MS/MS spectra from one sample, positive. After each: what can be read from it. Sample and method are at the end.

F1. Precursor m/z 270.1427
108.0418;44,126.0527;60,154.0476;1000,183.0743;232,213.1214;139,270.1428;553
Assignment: Formula candidates: C10H21N3NaO4+ 0.16. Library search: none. tR 0.4 min.

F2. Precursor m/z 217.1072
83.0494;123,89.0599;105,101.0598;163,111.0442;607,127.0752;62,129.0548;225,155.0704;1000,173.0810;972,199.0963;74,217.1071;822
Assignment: [M+H]+ of C10H16O5; best candidate, uncertain: Lactone G (AA-DEG), O=C1CCCCC(=O)OCCOCCO1. tR 3.7 min.
Chance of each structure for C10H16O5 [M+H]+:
62% Lactone G (AA-DEG), O=C1CCCCC(=O)OCCOCCO1
38% not listed
Fragment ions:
83.0494 C5H7O+ (C5H10O4 lost)
89.0599 C4H9O2+ (C6H8O3 lost)
101.0598 C5H9O2+ (C5H8O3 lost)
111.0442 C6H7O2+ (C4H10O3 lost)
127.0752 C7H11O2+ (C3H6O3 lost)
129.0548 C6H9O3+ (C4H8O2 lost)
155.0704 C8H11O3+ (C2H6O2 lost)
173.0810 C8H13O4+ (C2H4O lost)
199.0963 C10H15O4+ (H2O lost)
217.1071 C10H17O5+ (precursor)

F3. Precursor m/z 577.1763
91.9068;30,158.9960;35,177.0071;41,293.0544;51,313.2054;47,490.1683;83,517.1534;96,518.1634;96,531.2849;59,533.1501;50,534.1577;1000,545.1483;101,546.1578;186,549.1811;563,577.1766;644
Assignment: Precursor loses CO to 549.1811, CH4O to 545.1483. Formula: undetermined. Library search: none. tR 9.5 min.

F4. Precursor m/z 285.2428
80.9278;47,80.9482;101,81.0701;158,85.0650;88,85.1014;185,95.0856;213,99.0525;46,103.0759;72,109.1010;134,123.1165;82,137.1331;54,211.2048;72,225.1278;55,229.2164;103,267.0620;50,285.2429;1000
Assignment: A weak lead: MG 14:0, C17H34O4, [M+H-H2O]+. tR 8.8 min.
Fragment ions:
81.0701 C6H9+
85.0650 C5H9O+
85.1014 C6H13+
95.0856 C7H11+ (C10H22O3 lost)
103.0759 C5H11O2+ (C12H22O lost)
109.1010 C8H13+ (C9H20O3 lost)
123.1165 C9H15+ (C8H18O3 lost)
137.1331 C10H17+ (C7H16O3 lost)
211.2048 C14H27O+ (C3H6O2 lost)
229.2164 C14H29O2+ (C3H4O lost)
285.2429 C17H33O3+ (precursor)

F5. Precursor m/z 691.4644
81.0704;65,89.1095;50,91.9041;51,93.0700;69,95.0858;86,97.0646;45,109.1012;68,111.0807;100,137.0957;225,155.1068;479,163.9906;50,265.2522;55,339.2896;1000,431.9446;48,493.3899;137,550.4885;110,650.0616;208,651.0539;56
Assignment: Formula candidates: C36H67O12+ 0.61. If right, neutral C36H66O12, [M+H]+. If C36H67O12+: main product ions: 493.3899 C30H53O5+, 339.2896 C21H39O3+, 265.2522 C18H33O+, 155.1068 C9H15O2+, 137.0957 C9H13O+, 111.0807 C7H11O+, 109.1012 C8H13+, 97.0646 C6H9O+, 95.0858 C7H11+, 93.0700 C7H9+, 81.0704 C6H9+. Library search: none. tR 9.6 min.

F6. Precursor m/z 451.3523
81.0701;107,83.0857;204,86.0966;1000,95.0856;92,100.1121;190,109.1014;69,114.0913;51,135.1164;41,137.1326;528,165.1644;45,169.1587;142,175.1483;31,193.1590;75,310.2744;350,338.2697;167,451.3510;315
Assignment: Best ion formula, uncertain: C26H47N2O4+. Likely class: Carboxylic acids and derivatives. tR 9.6 min.
Fragment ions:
81.0701 C6H9+
83.0857 C6H11+
86.0966 C5H12N+
95.0856 C7H11+
100.1121 C6H14N+
109.1014 C8H13+
114.0913 C6H12NO+
135.1164 C10H15+
137.1326 C10H17+
165.1644 C12H21+
169.1587 C11H21O+
193.1590 C13H21O+
310.2744 C19H36NO2+ (C7H11NO2 lost)
338.2697 C20H36NO3+ (C6H11NO lost)
451.3510 C26H47N2O4+ (precursor)

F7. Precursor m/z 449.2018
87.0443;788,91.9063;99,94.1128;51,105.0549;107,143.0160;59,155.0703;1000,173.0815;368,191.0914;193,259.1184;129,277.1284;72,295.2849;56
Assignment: [M+H]+ of C20H32O11; a weak lead is CC(O)CC(=O)OC(C)CC(=O)OC(C)CC(=O)OC(C)CC(=O)OC(C)CC(=O)O or something close to it. Likely class: Carboxylic acids and derivatives. tR 6.1 min.
Chance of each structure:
32% CC(O)CC(=O)OC(C)CC(=O)OC(C)CC(=O)OC(C)CC(=O)OC(C)CC(=O)O as [M+H]+
6% CC(O)CC(=O)OC(C)CC(=O)OCC(OC(=O)CC(C)OC(=O)CC(C)O)C(O)CO as [M+H-H2O]+
5% CC(O)CC(=O)OC(C)CC(=O)OCC(O)C(O)COC(=O)CC(C)OC(=O)CC(C)O as [M+H-H2O]+
5% CC(O)CC(=O)OC(C)CC(=O)OC(CO)C(CO)OC(=O)CC(C)OC(=O)CC(C)O as [M+H-H2O]+
4% CC(O)CC(=O)OCC(OC(=O)CC(C)O)C(COC(=O)CC(C)O)OC(=O)CC(C)O as [M+H-H2O]+
48% not listed
Fragment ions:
87.0443 C4H7O2+
105.0549 C4H9O3+
155.0703 C8H11O3+
173.0815 C8H13O4+
191.0914 C8H15O5+
259.1184 C12H19O6+ (C8H14O5 lost)
277.1284 C12H21O7+ (C8H12O4 lost)

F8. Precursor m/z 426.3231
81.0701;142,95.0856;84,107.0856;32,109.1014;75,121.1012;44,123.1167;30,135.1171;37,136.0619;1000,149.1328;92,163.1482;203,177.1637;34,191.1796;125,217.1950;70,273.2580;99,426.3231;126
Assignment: Best ion formula, uncertain: C25H40N5O+. tR 7.5 min.
Fragment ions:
81.0701 C6H9+
95.0856 C7H11+
109.1014 C8H13+
121.1012 C9H13+
136.0619 C5H6N5+
149.1328 C11H17+
163.1482 C12H19+
191.1796 C14H23+
217.1950 C16H25+
273.2580 C20H33+ (C5H7N5O lost)
426.3231 C25H40N5O+ (precursor)

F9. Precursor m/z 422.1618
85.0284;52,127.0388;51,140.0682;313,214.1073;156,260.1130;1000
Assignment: Low-mass fragments fit 85.0284 C4H5O2+. Formula candidates: C19H29NNaO6S+ 0.18. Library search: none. tR 0.5 min.

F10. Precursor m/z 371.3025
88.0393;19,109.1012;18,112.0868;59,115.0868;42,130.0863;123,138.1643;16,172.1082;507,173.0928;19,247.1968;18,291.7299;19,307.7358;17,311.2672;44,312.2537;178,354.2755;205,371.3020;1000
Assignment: [M+H]+ of C19H38N4O3; a weak lead is CCCCCCCCCCCC(=O)NC(CCCN=C(N)N)C(=O)OC or something close to it. Likely class: Carboxylic acids and derivatives. tR 7.9 min.
Chance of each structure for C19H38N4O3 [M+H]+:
43% CCCCCCCCCCCC(=O)NC(CCCN=C(N)N)C(=O)OC
57% not listed
Fragment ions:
112.0868 C5H10N3+
115.0868 C5H11N2O+
130.0863 C6H12NO2+
172.1082 C7H14N3O2+ (C12H25NO lost)
312.2537 C18H34NO3+ (CH5N3 lost)
354.2755 C19H36N3O3+ (NH3 lost)
371.3020 C19H39N4O3+ (precursor)

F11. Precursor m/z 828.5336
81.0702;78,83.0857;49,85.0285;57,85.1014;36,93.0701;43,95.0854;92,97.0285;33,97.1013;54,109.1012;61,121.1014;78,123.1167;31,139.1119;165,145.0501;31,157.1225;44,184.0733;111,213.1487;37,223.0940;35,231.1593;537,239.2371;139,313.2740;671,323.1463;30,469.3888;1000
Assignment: Low-mass fragments fit 139.1119 C9H15O+, 121.1014 C9H13+, 109.1012 C8H13+, 97.1013 C7H13+, 95.0854 C7H11+, 85.0285 C4H5O2+, 81.0702 C6H9+. Formula: undetermined. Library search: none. tR 9.6 min.

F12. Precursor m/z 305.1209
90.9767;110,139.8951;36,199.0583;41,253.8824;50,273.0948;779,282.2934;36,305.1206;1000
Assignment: Precursor loses CH4O to 273.0948. Formula candidates: C17H21O3S+ 0.24. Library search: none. tR 0.8 min.

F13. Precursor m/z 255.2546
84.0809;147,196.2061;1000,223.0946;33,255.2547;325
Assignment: Best ion formula, uncertain: C14H31N4+. tR 3.7 min.
Fragment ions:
84.0809 C5H10N+ (C9H21N3 lost)
196.2061 C13H26N+ (CH5N3 lost)
255.2547 C14H31N4+ (precursor)

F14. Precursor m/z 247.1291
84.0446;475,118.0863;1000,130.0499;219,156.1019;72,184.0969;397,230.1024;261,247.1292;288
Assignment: Likely gamma-glutamylvaline, CC(C)C(NC(=O)CCC(N)C(=O)O)C(=O)O (C10H18N2O5, [M+H]+). tR 0.7 min.
Chance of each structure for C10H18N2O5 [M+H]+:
72% gamma-glutamylvaline, CC(C)C(NC(=O)CCC(N)C(=O)O)C(=O)O
8% 2-amino-5-[[(1S)-1-carboxybutyl]amino]-5-oxopentanoic acid, CCCC(NC(=O)CCC(N)C(=O)O)C(=O)O
20% not listed
Fragment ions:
84.0446 C4H6NO+ (C6H13NO4 lost)
118.0863 C5H12NO2+ (*NC(C(=O)O)C(C)C)
130.0499 C5H8NO3+ (*C(=O)CCC(N)C(=O)O)
156.1019 C8H14NO2+ (C2H5NO3 lost)
184.0969 C9H14NO3+ (CH5NO2 lost)
230.1024 C10H16NO5+ (NH3 lost)
247.1292 C10H19N2O5+ (precursor)

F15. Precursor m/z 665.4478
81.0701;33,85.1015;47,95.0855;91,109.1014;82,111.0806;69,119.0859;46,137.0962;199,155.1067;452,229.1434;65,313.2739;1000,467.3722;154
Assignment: Best ion formula, uncertain: C34H65O12+. tR 9.5 min.
Fragment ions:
85.1015 C6H13+
95.0855 C7H11+
109.1014 C8H13+
111.0806 C7H11O+
119.0859 C9H11+
137.0962 C9H13O+
155.1067 C9H15O2+
229.1434 C12H21O4+
313.2739 C19H37O3+
467.3722 C28H51O5+ (C6H14O7 lost)

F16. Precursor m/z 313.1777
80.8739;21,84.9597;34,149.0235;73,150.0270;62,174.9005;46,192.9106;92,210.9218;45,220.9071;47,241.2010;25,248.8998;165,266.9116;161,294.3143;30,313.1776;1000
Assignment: The ion is C18H26NaO3+. This ion alone may not settle the call. tR 7.6 min.

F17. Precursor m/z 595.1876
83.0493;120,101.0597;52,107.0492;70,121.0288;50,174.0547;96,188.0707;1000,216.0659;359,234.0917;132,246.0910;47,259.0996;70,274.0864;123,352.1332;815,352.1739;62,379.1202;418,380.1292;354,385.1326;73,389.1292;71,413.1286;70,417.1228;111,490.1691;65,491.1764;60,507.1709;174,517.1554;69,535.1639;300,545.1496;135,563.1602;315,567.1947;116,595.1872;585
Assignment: C37H27N2O6+; most likely C37H26N2O6 as [M+H]+. No structure assigned. tR 8.1 min.
Fragment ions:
83.0493 C5H7O+
101.0597 C5H9O2+
107.0492 C7H7O+
121.0288 C7H5O2+
174.0547 C10H8NO2+
188.0707 C11H10NO2+
216.0659 C12H10NO3+
234.0917 C16H12NO+
246.0910 C17H12NO+
274.0864 C18H12NO2+
352.1332 C24H18NO2+
379.1202 C25H17NO3+•
380.1292 C25H18NO3+
385.1326 C27H17N2O+
389.1292 C26H17N2O2+
413.1286 C28H17N2O2+ (C9H10O4 lost)
417.1228 C27H17N2O3+ (C10H10O3 lost)
491.1764 C34H23N2O2+ (C3H4O4 lost)
507.1709 C34H23N2O3+ (C3H4O3 lost)
517.1554 C35H21N2O3+ (C2H6O3 lost)
535.1639 C35H23N2O4+ (C2H4O2 lost)
545.1496 C36H21N2O4+ (CH6O2 lost)
563.1602 C36H23N2O5+ (CH4O lost)
567.1947 C36H27N2O5+ (CO lost)
595.1872 C37H27N2O6+ (precursor)

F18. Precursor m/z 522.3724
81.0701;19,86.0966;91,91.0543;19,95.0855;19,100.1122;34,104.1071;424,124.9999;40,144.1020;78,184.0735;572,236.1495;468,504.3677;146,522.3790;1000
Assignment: Low-mass fragments fit 144.1020 C7H14NO2+, 104.1071 C5H14NO+, 100.1122 C6H14N+, 86.0966 C5H12N+. Often a marker: 104.1071 (choline); isomers are possible. Formula: undetermined. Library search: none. tR 9.3 min.

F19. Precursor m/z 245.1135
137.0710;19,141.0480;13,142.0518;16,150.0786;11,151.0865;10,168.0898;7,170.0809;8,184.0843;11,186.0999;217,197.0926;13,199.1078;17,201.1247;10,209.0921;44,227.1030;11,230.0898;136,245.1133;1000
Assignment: Likely Palythine, COC1=C(NCC(=O)O)CC(O)(CO)CC1=N (C10H16N2O5, [M+H]+). tR 0.3 min.
Chance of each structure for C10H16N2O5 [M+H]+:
79% Palythine, COC1=C(NCC(=O)O)CC(O)(CO)CC1=N
21% not listed
Fragment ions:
137.0710 C7H9N2O+ (C3H8O4 lost)
151.0865 C8H11N2O+ (C2H6O4 lost)
197.0926 C9H13N2O3+ (CH4O2 lost)
199.1078 C9H15N2O3+ (CH2O2 lost)
209.0921 C10H13N2O3+ (2 H2O lost)
227.1030 C10H15N2O4+ (H2O lost)
230.0898 C9H14N2O5+•
245.1133 C10H17N2O5+ (precursor)

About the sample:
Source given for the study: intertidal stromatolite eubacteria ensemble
MS platform: Q Exactive
Preparation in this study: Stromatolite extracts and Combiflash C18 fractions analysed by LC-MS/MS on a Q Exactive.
Setting: intertidal pool
Flag: 3
Material: stromatolite
Study: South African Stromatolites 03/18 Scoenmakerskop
